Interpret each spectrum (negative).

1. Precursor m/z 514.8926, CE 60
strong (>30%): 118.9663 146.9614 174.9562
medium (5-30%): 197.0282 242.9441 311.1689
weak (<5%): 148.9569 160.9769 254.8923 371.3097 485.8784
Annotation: Reads as inorganic or metal-containing ion. (p = 0.80). tR 609 s.

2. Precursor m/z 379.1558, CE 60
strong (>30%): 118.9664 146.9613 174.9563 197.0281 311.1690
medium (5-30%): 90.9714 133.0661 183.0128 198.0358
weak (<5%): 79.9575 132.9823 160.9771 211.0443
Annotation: Ion formula C18H28NaO5S-; adduct and structure open. Another ion of the same compound would help confirm this. Much of the strong signal is not assigned to this ion. The spectrum may be mixed. tR 610 s.

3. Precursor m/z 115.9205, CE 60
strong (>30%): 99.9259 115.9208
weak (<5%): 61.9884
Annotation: Reads as inorganic or metal-containing ion. (p = 0.80). tR 610 s.

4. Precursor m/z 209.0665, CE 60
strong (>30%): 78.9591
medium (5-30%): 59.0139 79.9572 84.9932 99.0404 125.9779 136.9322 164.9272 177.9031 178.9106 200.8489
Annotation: Ion formula probably C7H13O7-. Much of the strong signal is not assigned to this ion. tR 611 s.

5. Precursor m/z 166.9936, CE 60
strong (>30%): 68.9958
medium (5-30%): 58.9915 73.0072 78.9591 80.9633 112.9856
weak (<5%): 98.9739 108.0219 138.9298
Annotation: [M-H]- of C3H2F6O, probably Hexafluoro-2-propanol, OC(C(F)(F)F)C(F)(F)F. (p = 0.72). tR 611 s.
Peak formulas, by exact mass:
- 68.9958 = CF3- loss of C2HF3O
Chance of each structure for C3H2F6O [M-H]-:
- Hexafluoro-2-propanol, OC(C(F)(F)F)C(F)(F)F, p=0.72
- other, p=0.28

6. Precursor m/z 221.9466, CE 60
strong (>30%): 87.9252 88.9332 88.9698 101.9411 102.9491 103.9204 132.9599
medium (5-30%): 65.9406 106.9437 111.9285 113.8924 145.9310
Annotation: Reads as inorganic or metal-containing ion. (p = 0.80). tR 611 s.

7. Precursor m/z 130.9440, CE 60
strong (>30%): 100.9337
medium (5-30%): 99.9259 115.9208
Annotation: Reads as inorganic or metal-containing ion. (p = 0.80). tR 612 s.

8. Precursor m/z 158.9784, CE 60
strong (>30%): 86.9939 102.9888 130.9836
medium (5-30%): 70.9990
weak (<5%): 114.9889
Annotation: Likely magnesium adduct ion: MgC3H3O6-. (p = 0.86). tR 612 s.

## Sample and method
Instrument: Thermo Q Exactive Orbitrap
Sample metadata: material: salicylic acid, abscisic acid, jasmonic acid, hydroxytyrosol mix; method: negative mode; run type: standard; chromatography: Reversed phase; ACQUITY UPLC BEH C18 (100 x 2.1mm,1.7um)
Data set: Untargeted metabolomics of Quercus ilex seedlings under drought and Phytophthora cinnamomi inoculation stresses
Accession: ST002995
